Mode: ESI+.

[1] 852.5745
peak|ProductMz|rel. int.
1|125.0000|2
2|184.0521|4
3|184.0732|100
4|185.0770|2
Best ion formula, uncertain: C47H83NO10P+. Eluted at 6.1 min. Collision energy 30.
Peak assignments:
184.0732 = C5H15NO4P+

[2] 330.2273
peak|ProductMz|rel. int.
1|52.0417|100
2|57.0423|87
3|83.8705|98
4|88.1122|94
Best ion formula, uncertain: C17H32NO5+. This scan alone may not settle the call. Some main peaks are unassigned, so the spectrum may be mixed. The spectrum may be mixed. Eluted at 6.1 min. Collision energy 30.

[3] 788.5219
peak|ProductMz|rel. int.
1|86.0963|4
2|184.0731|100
Best ion formula, uncertain: C45H75NO8P+. Eluted at 6.2 min. Collision energy 30.
Peak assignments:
184.0731 = C5H15NO4P+

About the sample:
Organism or sample type: Caenorhabditis elegans
Mass spectrometer: Thermo Orbitrap ID-X Tribrid
Method: positive mode lipidomics, C18
Genotype: wild type
Time: day 1 adult
Material: whole worms (day 1 adults)
Medium: NGM plates with OP50, 51 mM NaCl
Sample metadata: sample source: C.Elegans tissue
Title: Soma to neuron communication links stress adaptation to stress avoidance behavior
